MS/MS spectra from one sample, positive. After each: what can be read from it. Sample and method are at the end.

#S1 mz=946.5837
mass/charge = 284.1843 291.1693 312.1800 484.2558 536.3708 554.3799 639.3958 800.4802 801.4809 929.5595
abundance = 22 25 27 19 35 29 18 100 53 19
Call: Losses from the precursor: NH3 to 929.5595. tR 5.3 min.

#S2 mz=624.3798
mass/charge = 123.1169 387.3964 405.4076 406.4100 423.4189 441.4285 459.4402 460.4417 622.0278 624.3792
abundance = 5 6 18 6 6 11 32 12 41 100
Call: Fragments with one fitting formula: 123.1169 C9H15+. tR 6.6 min.

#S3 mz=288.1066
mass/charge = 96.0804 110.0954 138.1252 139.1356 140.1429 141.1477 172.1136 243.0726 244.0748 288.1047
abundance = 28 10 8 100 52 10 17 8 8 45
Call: Tentative formulas, best first: C16H18NO2S+ (score 0.19, explains 47%); C12H18NO7+ (score 0.17, explains 57%). Fragments with one fitting formula: 96.0804 C6H10N+. tR 4.7 min.

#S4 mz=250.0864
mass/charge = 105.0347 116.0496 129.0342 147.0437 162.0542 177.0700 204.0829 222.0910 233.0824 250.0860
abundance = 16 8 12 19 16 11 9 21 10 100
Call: [M+H]+ of C16H11NO2, probably 2-phenyliminonaphthalene-1,4-dione, O=C1CC(=Nc2ccccc2)C(=O)c2ccccc21. tR 3.8 min.
Possible structures for C16H11NO2 [M+H]+ (probability): 2-phenyliminonaphthalene-1,4-dione, O=C1CC(=Nc2ccccc2)C(=O)c2ccccc21 (0.85) | none of these (0.15)
Peak assignments: 116.0496 C8H6N+ (C8H6O2 lost) | 129.0342 C9H5O+ (C7H7NO lost) | 147.0437 C9H7O2+ (C7H5N lost) | 162.0542 C9H8NO2+ (C7H4 lost) | 177.0700 C14H9+ (C2H3NO2 lost) | 222.0910 C15H12NO+ (CO lost) | 233.0824 C16H11NO+• | 250.0860 C16H12NO2+ (precursor)

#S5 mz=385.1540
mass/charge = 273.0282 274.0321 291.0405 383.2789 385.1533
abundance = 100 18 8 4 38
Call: [M+Na]+ of C20H27O4P, probably 2-Ethylhexyl diphenyl phosphate, CCCCC(CC)COP(=O)(Oc1ccccc1)Oc1ccccc1. Likely class: Organic phosphoric acids and derivatives. tR 7.5 min.
Possible structures for C20H27O4P [M+Na]+ (probability): 2-Ethylhexyl diphenyl phosphate, CCCCC(CC)COP(=O)(Oc1ccccc1)Oc1ccccc1 (0.86) | none of these (0.14)
Peak assignments: 273.0282 C12H11NaO4P+ (C8H16 lost) | 385.1533 C20H27NaO4P+ (precursor)

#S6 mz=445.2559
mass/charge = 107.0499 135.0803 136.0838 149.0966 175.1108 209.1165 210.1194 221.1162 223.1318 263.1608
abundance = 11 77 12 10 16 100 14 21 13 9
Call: Tentative composition C26H37O6+. tR 6.7 min.
Peak assignments: 107.0499 C7H7O+ | 135.0803 C9H11O+ | 149.0966 C10H13O+ | 175.1108 C12H15O+ | 209.1165 C12H17O3+ | 221.1162 C13H17O3+ | 223.1318 C13H19O3+

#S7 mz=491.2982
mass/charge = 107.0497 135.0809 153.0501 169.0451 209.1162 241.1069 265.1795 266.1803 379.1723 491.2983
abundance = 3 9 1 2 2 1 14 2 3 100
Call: Fragments with one fitting formula: 135.0809 C9H11O+, 107.0497 C7H7O+. tR 6.9 min.

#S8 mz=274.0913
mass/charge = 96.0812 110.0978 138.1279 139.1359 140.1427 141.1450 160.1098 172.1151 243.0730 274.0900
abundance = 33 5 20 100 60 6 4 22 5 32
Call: Fragments with one fitting formula: 96.0812 C6H10N+. tR 4.2 min.

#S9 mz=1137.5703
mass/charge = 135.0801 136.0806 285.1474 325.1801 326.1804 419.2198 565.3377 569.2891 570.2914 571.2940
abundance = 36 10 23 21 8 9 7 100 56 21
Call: Composition C72H81O12+; not identified further. This ion alone may not settle the call. Some main peaks are unassigned, so the spectrum may be mixed. tR 6.1 min.

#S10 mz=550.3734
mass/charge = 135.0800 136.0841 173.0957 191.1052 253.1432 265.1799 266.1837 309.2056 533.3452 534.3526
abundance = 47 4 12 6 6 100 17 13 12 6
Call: [M+NH4]+ of C31H48O7; best candidate, uncertain: CCCCOCCOCC(O)COc1ccc(C(C)(C)c2ccc(OCC(O)COCCCC)cc2)cc1. Likely class: Benzene and substituted derivatives. tR 6.6 min.
Possible structures for C31H48O7 [M+NH4]+ (probability): CCCCOCCOCC(O)COc1ccc(C(C)(C)c2ccc(OCC(O)COCCCC)cc2)cc1 (0.62) | CC(C)COCCOCC(O)COc1ccc(C(C)(C)c2ccc(OCC(O)COCC(C)C)cc2)cc1 (in silico) (0.03) | none of these (0.35)
Peak assignments: 135.0800 C9H11O+ | 173.0957 C12H13O+ | 253.1432 C14H21O4+ | 265.1799 C16H25O3+ | 309.2056 C18H29O4+ | 533.3452 C31H49O7+ (NH3 lost)

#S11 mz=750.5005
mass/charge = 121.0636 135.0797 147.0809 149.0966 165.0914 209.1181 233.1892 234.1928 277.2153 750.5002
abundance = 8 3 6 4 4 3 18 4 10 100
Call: Fragments with one fitting formula: 149.0966 C10H13O+. tR 6.5 min.

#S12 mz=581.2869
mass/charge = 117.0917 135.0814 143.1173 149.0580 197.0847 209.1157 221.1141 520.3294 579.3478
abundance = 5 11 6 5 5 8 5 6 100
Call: Fragments with one fitting formula: 135.0814 C9H11O+, 117.0917 C6H13O2+. tR 6.9 min.

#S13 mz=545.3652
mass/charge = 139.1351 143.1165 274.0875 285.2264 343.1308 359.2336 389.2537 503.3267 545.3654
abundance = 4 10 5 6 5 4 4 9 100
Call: Composition C27H54NaO9+; not identified further. This ion alone may not settle the call. tR 4.2 min.

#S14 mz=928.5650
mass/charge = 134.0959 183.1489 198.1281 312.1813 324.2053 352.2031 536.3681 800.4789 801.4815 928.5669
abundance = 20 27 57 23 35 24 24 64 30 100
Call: Fragments with one fitting formula: 134.0959 C9H12N+. tR 5.6 min.

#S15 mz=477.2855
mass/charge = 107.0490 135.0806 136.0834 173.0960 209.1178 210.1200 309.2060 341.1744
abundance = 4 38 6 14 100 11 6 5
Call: [M+H]+ of C27H40O7, probably CCCCOCCOCC(O)COc1ccc(C(C)(C)c2ccc(OCC(O)CO)cc2)cc1. Likely class: Benzene and substituted derivatives. tR 3.7 min.
Possible structures for C27H40O7 [M+H]+ (probability): CCCCOCCOCC(O)COc1ccc(C(C)(C)c2ccc(OCC(O)CO)cc2)cc1 (0.74) | none of these (0.26)
Peak assignments: 107.0490 C7H7O+ | 135.0806 C9H11O+ | 173.0960 C12H13O+ | 209.1178 C12H17O3+ (*C(C)(C)c1ccc(OCC(O)CO)cc1) | 309.2060 C18H29O4+ (C9H12O3 lost)

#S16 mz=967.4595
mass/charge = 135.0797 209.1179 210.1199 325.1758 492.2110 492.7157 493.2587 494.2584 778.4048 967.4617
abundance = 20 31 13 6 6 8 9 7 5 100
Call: C57H68NaO12+; most likely C57H68O12 as [M+Na]+. No structure assigned. This ion alone may not settle the call. tR 6.4 min.
Peak assignments: 135.0797 C9H11O+ | 209.1179 C12H17O3+ | 325.1758 C19H26NaO3+ | 967.4617 C57H68NaO12+ (precursor)

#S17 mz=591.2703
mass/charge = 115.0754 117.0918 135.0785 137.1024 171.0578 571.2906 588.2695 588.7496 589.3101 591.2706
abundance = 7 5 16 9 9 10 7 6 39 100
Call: Composition C36H40NaO6+; not identified further. This ion alone may not settle the call. tR 6.0 min.

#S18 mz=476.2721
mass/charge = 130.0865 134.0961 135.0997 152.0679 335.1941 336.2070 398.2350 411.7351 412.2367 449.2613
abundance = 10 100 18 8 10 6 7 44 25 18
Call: Losses from the precursor: HCN to 449.2613. Fragments with one fitting formula: 134.0961 C9H12N+. tR 5.3 min.

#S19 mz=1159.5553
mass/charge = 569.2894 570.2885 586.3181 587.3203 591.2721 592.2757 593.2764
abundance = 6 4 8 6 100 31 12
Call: Composition C72H80NaO12+; not identified further. This ion alone may not settle the call. Some main peaks are unassigned, so the spectrum may be mixed. tR 6.1 min.

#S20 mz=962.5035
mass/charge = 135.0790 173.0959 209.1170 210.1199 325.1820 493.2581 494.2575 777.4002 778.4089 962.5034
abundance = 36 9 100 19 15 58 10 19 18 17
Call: Tentative composition C57H72NO12+. This ion alone may not settle the call. tR 6.3 min.
Peak assignments: 173.0959 C12H13O+ | 209.1170 C12H17O3+ | 325.1820 C24H23N+• | 493.2581 C30H37O6+ | 494.2575 C22H40NO11+ | 777.4002 C48H57O9+ (C9H15NO3 lost) | 778.4089 C48H58O9+• | 962.5034 C57H72NO12+ (precursor)

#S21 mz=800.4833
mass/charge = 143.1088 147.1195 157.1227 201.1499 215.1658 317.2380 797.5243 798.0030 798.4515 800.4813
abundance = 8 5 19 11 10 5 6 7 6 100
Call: Fragments with one fitting formula: 157.1227 C9H17O2+. tR 6.4 min.

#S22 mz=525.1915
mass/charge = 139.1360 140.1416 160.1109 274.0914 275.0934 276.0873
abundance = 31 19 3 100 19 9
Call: Tentative formulas, best first: C28H28F3N4OS+ (score 0.13, explains 85%). tR 4.2 min.

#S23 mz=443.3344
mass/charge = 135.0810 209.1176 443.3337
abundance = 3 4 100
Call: Composition C23H48NaO6+; not identified further. This ion alone may not settle the call. tR 7.1 min.

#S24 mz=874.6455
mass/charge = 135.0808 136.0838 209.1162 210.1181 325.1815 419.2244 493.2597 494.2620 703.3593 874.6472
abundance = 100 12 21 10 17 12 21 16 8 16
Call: Fragments with one fitting formula: 135.0808 C9H11O+. tR 7.0 min.

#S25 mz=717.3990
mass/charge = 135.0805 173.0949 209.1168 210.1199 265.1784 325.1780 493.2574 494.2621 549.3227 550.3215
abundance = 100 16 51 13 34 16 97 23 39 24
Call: Tentative composition C43H57O9+. tR 6.5 min.
Peak assignments: 135.0805 C9H11O+ | 173.0949 C12H13O+ | 209.1168 C12H17O3+ | 265.1784 C16H25O3+ | 325.1780 C21H25O3+ | 493.2574 C30H37O6+ | 549.3227 C34H45O6+ (C9H12O3 lost) | 550.3215 C41H42O+•

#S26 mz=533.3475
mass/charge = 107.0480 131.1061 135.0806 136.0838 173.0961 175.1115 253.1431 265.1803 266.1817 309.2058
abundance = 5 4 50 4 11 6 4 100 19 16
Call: [M+H]+ of C31H48O7, probably CCCCOCCOCC(O)COc1ccc(C(C)(C)c2ccc(OCC(O)COCCCC)cc2)cc1. Likely class: Benzene and substituted derivatives. tR 6.6 min.
Possible structures for C31H48O7 [M+H]+ (probability): CCCCOCCOCC(O)COc1ccc(C(C)(C)c2ccc(OCC(O)COCCCC)cc2)cc1 (0.72) | none of these (0.28)
Peak assignments: 107.0480 C7H7O+ | 131.1061 C7H15O2+ | 135.0806 C9H11O+ | 173.0961 C12H13O+ | 175.1115 C12H15O+ | 253.1431 C14H21O4+ | 265.1803 C16H25O3+ (*C(C)(C)c1ccc(OCC(O)COCCCC)cc1) | 309.2058 C18H29O4+ (*C(C)(C)c1ccc(OCC(O)COCCOCCCC)cc1)

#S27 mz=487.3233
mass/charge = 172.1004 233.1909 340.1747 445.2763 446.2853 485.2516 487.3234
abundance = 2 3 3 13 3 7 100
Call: C24H48NaO8+; most likely C24H48O8 as [M+Na]+. No structure assigned. This ion alone may not settle the call. tR 3.8 min.
Peak assignments: 233.1909 C16H25O+ | 445.2763 C21H42NaO8+ (C3H6 lost) | 487.3234 C24H48NaO8+ (precursor)

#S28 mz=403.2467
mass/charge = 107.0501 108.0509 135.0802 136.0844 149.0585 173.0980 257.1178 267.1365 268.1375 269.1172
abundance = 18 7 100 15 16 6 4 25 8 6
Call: Tentative composition C24H35O5+. tR 4.4 min.
Peak assignments: 107.0501 C7H7O+ | 135.0802 C9H11O+ | 257.1178 C16H17O3+ (C8H18O2 lost)

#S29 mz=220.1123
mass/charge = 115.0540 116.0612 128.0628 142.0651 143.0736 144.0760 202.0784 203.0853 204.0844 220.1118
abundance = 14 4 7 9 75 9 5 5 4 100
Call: [M+H]+ of C16H13N; best candidate, uncertain: N-Phenyl-1-naphthylamine, c1ccc(Nc2cccc3ccccc23)cc1. tR 5.6 min.
Possible structures for C16H13N [M+H]+ (probability): N-Phenyl-1-naphthylamine, c1ccc(Nc2cccc3ccccc23)cc1 (0.58) | N-Phenyl-2-naphthylamine, c1ccc(Nc2ccc3ccccc3c2)cc1 (0.28) | C1=CC(=CNc2ccc3ccccc3c2)C=C1 (0.04) | none of these (0.10)
Peak assignments: 115.0540 C9H7+ (C7H7N lost) | 142.0651 C10H8N+ (C6H6 lost) | 143.0736 C10H9N+• | 203.0853 C16H11+ (NH3 lost) | 220.1118 C16H14N+ (precursor)

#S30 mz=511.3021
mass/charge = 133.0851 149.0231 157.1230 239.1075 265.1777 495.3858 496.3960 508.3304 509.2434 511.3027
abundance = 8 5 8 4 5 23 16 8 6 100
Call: Composition C29H44NaO6+; not identified further. This ion alone may not settle the call. tR 6.6 min.

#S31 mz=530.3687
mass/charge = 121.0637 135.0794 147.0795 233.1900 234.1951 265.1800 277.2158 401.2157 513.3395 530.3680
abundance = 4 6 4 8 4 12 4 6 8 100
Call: Tentative formulas, best first: C26H53NNaO8+ (score 0.09, explains 84%). Losses from the precursor: NH3 to 513.3395. tR 6.8 min.

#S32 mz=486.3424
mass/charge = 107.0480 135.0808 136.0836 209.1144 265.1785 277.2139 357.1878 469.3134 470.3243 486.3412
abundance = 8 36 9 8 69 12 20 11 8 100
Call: Tentative composition C26H48NO7+. This ion alone may not settle the call. tR 6.9 min.
Peak assignments: 107.0480 C7H7O+ | 135.0808 C9H11O+ | 265.1785 C16H25O3+ | 469.3134 C26H45O7+ (NH3 lost) | 470.3243 C26H46O7+• | 486.3412 C26H48NO7+ (precursor)

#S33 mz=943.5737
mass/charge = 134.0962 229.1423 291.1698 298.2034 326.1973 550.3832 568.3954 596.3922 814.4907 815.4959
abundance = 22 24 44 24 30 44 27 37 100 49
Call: Fragments with one fitting formula: 134.0962 C9H12N+. tR 5.8 min.

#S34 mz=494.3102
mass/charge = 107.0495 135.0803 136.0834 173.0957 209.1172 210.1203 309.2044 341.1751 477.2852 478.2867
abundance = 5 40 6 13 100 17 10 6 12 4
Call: [M+NH4]+ of C27H40O7, probably CCCCOCCOCC(O)COc1ccc(C(C)(C)c2ccc(OCC(O)CO)cc2)cc1. tR 3.7 min.
Possible structures for C27H40O7 [M+NH4]+ (probability): CCCCOCCOCC(O)COc1ccc(C(C)(C)c2ccc(OCC(O)CO)cc2)cc1 (0.77) | none of these (0.23)
Peak assignments: 107.0495 C7H7O+ | 135.0803 C9H11O+ | 173.0957 C12H13O+ | 209.1172 C12H17O3+ (*C(C)(C)c1ccc(OCC(O)CO)cc1) | 309.2044 C18H29O4+ (C9H15NO3 lost) | 477.2852 C27H41O7+ (NH3 lost)

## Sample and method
Source: Cyanobacteria
MS platform: maXis
Title: Cyanobacteria Plate 32 33 34
